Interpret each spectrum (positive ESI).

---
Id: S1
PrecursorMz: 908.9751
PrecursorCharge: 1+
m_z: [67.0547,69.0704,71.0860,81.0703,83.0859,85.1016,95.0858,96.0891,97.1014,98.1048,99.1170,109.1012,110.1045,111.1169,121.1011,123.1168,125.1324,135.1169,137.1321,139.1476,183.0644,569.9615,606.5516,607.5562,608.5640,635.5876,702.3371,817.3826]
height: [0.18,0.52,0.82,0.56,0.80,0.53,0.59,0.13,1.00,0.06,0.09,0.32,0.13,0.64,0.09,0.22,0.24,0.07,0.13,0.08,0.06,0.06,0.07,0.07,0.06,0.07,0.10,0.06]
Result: Low-mass fragments fit 137.1321 C10H17+, 135.1169 C10H15+, 125.1324 C9H17+, 123.1168 C9H15+, 121.1011 C9H13+, 111.1169 C8H15+, 109.1012 C8H13+, 99.1170 C7H15+, 97.1014 C7H13+, 95.0858 C7H11+, 85.1016 C6H13+, 83.0859 C6H11+, 81.0703 C6H9+, 71.0860 C5H11+, 69.0704 C5H9+, 67.0547 C5H7+. The spectrum may be mixed. Elutes at 1296 s. Collision energy 30.

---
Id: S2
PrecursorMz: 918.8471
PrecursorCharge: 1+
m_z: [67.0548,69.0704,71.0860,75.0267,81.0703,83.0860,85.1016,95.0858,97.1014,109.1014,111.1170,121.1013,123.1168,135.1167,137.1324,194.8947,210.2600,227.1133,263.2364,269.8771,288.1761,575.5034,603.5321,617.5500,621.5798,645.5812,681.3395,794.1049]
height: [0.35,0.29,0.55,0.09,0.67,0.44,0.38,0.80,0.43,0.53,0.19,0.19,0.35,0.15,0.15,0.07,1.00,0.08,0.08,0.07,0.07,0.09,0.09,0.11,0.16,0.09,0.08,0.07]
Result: Best ion formula, uncertain: C58H112NO6+. Elutes at 1290 s. Collision energy 30.
Fragment ions: 645.5812 C42H77O4+; 617.5500 C40H73O4+; 575.5034 C37H67O4+; 263.2364 C18H31O+; 137.1324 C10H17+; 135.1167 C10H15+; 123.1168 C9H15+; 121.1013 C9H13+; 111.1170 C8H15+; 109.1014 C8H13+; 97.1014 C7H13+; 95.0858 C7H11+; 85.1016 C6H13+; 83.0860 C6H11+; 81.0703 C6H9+; 71.0860 C5H11+; 69.0704 C5H9+; 67.0548 C5H7+

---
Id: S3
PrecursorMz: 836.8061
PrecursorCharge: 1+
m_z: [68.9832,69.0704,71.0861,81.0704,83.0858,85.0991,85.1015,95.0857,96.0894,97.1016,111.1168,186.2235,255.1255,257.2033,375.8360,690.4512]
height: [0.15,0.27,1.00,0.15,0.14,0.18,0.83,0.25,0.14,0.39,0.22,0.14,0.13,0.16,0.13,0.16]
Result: Best ion formula, uncertain: C53H106NO5+. Elutes at 1293 s. Collision energy 30.
Fragment ions: 111.1168 C8H15+; 97.1016 C7H13+; 95.0857 C7H11+; 85.1015 C6H13+; 83.0858 C6H11+; 81.0704 C6H9+; 71.0861 C5H11+; 69.0704 C5H9+

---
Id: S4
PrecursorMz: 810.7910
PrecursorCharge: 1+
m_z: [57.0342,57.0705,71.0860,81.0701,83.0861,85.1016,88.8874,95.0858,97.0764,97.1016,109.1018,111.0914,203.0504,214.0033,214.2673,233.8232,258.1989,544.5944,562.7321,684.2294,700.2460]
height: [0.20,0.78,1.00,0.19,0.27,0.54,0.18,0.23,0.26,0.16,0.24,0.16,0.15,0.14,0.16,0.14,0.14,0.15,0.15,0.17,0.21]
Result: Best ion formula, uncertain: C51H104NO5+. Elutes at 1289 s. Collision energy 30.
Fragment ions: 258.1989 C18H26O+•; 109.1018 C8H13+; 97.1016 C7H13+; 95.0858 C7H11+; 85.1016 C6H13+; 83.0861 C6H11+; 81.0701 C6H9+; 71.0860 C5H11+; 57.0705 C4H9+; 57.0342 C3H5O+

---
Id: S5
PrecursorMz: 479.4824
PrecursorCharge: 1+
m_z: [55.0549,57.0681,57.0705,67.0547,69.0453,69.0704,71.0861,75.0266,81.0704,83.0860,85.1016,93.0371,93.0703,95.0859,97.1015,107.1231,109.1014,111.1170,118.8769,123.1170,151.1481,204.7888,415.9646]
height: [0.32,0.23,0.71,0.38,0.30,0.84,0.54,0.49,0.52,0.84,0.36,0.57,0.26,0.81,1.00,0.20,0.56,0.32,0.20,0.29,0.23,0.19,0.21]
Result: Best ion formula, uncertain: C32H63O2+. Elutes at 1292 s. Collision energy 30.
Fragment ions: 151.1481 C11H19+; 123.1170 C9H15+; 111.1170 C8H15+; 109.1014 C8H13+; 97.1015 C7H13+; 95.0859 C7H11+; 93.0703 C7H9+; 85.1016 C6H13+; 83.0860 C6H11+; 81.0704 C6H9+; 71.0861 C5H11+; 69.0704 C5H9+; 67.0547 C5H7+; 57.0705 C4H9+; 55.0549 C4H7+

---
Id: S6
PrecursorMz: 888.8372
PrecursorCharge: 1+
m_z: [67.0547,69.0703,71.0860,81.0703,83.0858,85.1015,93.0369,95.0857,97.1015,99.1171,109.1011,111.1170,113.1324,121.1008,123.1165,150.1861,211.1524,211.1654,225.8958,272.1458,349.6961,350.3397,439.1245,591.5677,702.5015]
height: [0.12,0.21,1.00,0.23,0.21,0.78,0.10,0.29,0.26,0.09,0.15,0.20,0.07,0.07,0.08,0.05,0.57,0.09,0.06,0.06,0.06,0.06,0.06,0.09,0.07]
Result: Best ion formula, uncertain: C57H110NO5+. Elutes at 1294 s. Collision energy 30.
Fragment ions: 123.1165 C9H15+; 121.1008 C9H13+; 113.1324 C8H17+; 111.1170 C8H15+; 109.1011 C8H13+; 99.1171 C7H15+; 97.1015 C7H13+; 95.0857 C7H11+; 85.1015 C6H13+; 83.0858 C6H11+; 81.0703 C6H9+; 71.0860 C5H11+; 69.0703 C5H9+; 67.0547 C5H7+

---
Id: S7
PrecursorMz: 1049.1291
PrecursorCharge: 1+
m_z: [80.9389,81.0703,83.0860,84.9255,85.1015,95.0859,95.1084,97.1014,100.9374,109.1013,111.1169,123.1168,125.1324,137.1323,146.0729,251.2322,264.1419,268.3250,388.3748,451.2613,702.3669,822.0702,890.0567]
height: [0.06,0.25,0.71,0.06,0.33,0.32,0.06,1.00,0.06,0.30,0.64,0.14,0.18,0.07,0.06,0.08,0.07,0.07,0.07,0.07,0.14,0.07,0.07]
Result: Low-mass fragments fit 137.1323 C10H17+, 125.1324 C9H17+, 123.1168 C9H15+, 111.1169 C8H15+, 109.1013 C8H13+, 97.1014 C7H13+, 95.0859 C7H11+, 85.1015 C6H13+, 83.0860 C6H11+, 81.0703 C6H9+. Elutes at 1288 s. Collision energy 30.

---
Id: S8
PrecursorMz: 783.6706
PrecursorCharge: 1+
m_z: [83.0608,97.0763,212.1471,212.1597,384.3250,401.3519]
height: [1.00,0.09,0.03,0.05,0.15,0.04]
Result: Low-mass fragments fit 97.0763 C5H9N2+, 83.0608 C4H7N2+. Elutes at 1294 s. Collision energy 30.

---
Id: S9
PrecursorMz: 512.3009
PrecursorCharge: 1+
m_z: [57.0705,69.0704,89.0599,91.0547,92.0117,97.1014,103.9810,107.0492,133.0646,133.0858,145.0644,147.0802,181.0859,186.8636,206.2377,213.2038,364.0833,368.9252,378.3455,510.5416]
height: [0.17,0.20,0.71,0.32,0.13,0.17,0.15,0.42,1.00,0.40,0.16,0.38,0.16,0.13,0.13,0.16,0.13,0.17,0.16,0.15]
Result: Low-mass fragments fit 147.0802 C10H11O+, 133.0858 C6H13O3+, 133.0646 C9H9O+, 107.0492 C7H7O+, 97.1014 C7H13+, 91.0547 C7H7+, 89.0599 C4H9O2+, 69.0704 C5H9+. Commonly read as 133.0858 (polyethylene glycol unit), 91.0547 (benzyl or tropylium), 89.0599 (polyethylene glycol unit), though other structures fit. Formula candidates: C30H42NO6+ (57% of fragment height). Elutes at 1292 s. Collision energy 30.

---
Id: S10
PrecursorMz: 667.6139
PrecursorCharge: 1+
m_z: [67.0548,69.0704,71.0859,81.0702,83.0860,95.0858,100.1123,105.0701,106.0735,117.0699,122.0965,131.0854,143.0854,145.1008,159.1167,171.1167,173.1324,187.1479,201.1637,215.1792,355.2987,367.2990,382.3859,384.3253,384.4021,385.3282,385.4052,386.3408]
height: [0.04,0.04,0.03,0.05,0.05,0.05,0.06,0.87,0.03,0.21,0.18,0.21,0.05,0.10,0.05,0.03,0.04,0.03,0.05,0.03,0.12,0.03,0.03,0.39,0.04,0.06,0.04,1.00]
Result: Low-mass fragments fit 159.1167 C12H15+, 131.0854 C10H11+, 122.0965 C8H12N+, 117.0699 C9H9+, 105.0701 C8H9+, 100.1123 C6H14N+. Elutes at 1290 s. Collision energy 30.

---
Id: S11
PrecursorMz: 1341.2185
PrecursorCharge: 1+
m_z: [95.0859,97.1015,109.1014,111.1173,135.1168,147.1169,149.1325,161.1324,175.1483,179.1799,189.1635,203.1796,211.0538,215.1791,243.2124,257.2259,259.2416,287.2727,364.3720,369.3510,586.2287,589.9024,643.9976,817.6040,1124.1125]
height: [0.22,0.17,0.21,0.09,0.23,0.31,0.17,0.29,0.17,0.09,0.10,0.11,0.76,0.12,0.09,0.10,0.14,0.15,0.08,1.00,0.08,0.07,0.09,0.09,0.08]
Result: Low-mass fragments fit 161.1324 C12H17+, 149.1325 C11H17+, 147.1169 C11H15+, 135.1168 C10H15+, 111.1173 C8H15+, 109.1014 C8H13+, 97.1015 C7H13+, 95.0859 C7H11+. Elutes at 1283 s. Collision energy 30.

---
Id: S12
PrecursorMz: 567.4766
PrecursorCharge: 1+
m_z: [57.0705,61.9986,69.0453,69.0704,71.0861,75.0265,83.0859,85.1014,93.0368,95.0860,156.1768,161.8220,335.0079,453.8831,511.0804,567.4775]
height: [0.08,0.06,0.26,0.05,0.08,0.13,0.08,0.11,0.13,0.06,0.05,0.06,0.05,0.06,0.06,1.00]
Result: Low-mass fragments fit 95.0860 C7H11+, 85.1014 C6H13+, 83.0859 C6H11+, 71.0861 C5H11+, 69.0704 C5H9+. Elutes at 1286 s. Collision energy 30.

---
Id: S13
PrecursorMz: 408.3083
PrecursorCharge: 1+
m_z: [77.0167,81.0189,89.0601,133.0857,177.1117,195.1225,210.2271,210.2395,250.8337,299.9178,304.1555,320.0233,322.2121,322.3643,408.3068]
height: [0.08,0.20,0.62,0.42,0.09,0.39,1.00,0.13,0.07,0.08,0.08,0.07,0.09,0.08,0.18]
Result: Low-mass fragments fit 133.0857 C6H13O3+, 89.0601 C4H9O2+. Commonly read as 133.0857 (polyethylene glycol unit), 89.0601 (polyethylene glycol unit), though other structures fit. The spectrum may be mixed. Elutes at 1294 s. Collision energy 30.

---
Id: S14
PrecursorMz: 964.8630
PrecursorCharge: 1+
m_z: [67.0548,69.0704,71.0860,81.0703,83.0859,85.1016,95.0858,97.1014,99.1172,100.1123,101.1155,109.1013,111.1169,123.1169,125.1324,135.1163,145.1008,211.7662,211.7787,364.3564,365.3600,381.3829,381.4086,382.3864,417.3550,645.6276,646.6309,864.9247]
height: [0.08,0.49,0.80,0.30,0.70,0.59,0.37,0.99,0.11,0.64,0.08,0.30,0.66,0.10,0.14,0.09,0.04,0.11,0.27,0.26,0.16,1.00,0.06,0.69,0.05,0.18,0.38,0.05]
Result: Low-mass fragments fit 125.1324 C9H17+, 123.1169 C9H15+, 111.1169 C8H15+, 109.1013 C8H13+, 100.1123 C6H14N+, 99.1172 C7H15+, 97.1014 C7H13+, 95.0858 C7H11+, 85.1016 C6H13+, 83.0859 C6H11+, 81.0703 C6H9+, 71.0860 C5H11+, 69.0704 C5H9+, 67.0548 C5H7+. The spectrum may be mixed. Elutes at 1296 s. Collision energy 30.

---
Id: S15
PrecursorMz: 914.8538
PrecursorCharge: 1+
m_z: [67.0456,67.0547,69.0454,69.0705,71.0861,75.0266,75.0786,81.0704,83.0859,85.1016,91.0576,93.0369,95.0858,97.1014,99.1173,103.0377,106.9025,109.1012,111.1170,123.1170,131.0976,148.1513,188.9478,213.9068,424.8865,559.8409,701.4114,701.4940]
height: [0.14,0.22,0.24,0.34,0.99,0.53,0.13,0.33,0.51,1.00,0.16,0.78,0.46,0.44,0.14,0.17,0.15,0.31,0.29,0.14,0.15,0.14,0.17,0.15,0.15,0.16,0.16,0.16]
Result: Ion C59H112NO5+, likely [M+NH4]+ of C59H108O5; structure open. Class: Glycerolipids. Elutes at 1294 s. Collision energy 30.
Fragment ions: 123.1170 C9H15+; 111.1170 C8H15+; 109.1012 C8H13+; 99.1173 C7H15+; 97.1014 C7H13+; 95.0858 C7H11+; 85.1016 C6H13+; 83.0859 C6H11+; 81.0704 C6H9+; 71.0861 C5H11+; 69.0705 C5H9+; 67.0547 C5H7+

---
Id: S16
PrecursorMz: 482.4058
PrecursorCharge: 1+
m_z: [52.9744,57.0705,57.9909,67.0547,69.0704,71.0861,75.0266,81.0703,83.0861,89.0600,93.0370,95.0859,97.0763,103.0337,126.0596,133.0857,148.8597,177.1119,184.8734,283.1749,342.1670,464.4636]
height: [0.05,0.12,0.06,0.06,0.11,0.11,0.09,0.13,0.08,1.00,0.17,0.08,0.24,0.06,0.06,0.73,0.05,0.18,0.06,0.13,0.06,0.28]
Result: Low-mass fragments fit 133.0857 C6H13O3+, 97.0763 C5H9N2+, 95.0859 C7H11+, 89.0600 C4H9O2+, 83.0861 C6H11+, 81.0703 C6H9+, 71.0861 C5H11+, 69.0704 C5H9+, 67.0547 C5H7+. Commonly read as 133.0857 (polyethylene glycol unit), 89.0600 (polyethylene glycol unit), though other structures fit. Elutes at 1297 s. Collision energy 30.

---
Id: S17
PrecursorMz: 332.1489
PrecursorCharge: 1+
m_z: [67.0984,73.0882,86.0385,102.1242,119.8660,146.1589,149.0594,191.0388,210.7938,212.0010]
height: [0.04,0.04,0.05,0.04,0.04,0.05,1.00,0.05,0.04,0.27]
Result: Best ion formula, uncertain: C18H22NO5+. Elutes at 1287 s. Collision energy 30.
Fragment ions: 149.0594 C9H9O2+ loss of C9H13NO3

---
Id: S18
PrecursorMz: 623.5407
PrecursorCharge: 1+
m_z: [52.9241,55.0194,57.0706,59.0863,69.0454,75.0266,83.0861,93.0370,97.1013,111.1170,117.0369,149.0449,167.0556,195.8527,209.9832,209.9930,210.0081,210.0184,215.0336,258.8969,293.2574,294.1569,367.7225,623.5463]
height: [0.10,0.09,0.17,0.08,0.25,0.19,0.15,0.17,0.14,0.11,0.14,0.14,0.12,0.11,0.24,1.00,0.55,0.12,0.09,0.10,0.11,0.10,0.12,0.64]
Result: Low-mass fragments fit 149.0449 C5H9O5+, 111.1170 C8H15+, 97.1013 C7H13+, 83.0861 C6H11+. Elutes at 1285 s. Collision energy 30.

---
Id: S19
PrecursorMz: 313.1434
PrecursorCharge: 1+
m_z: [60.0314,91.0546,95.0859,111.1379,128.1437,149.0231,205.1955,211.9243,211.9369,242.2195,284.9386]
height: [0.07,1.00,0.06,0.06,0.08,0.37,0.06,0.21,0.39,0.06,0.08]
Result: Low-mass fragments fit 149.0231 C8H5O3+, 128.1437 C8H18N+, 95.0859 C7H11+, 91.0546 C7H7+. Commonly read as 149.0231 (phthalate), 91.0546 (benzyl or tropylium), though other structures fit. Elutes at 1290 s. Collision energy 30.

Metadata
Acquired on: Thermo Q Exactive HF-X Orbitrap
Run details: method: reversed phase C30, polarity switching; run type: pooled QC; sec fraction: QC Pool; chromatography: Reversed phase; Thermo Accucore C30 (150 x 2.1 mm, 2.6 µm); material: Blood (plasma); sample source: Plasma VLDL Fraction
Dataset: Lipidomics characterization from plasma VLDL fractions isolated from human PNPLA3 wild type and human PNPLA3(I148M) knock in mice.
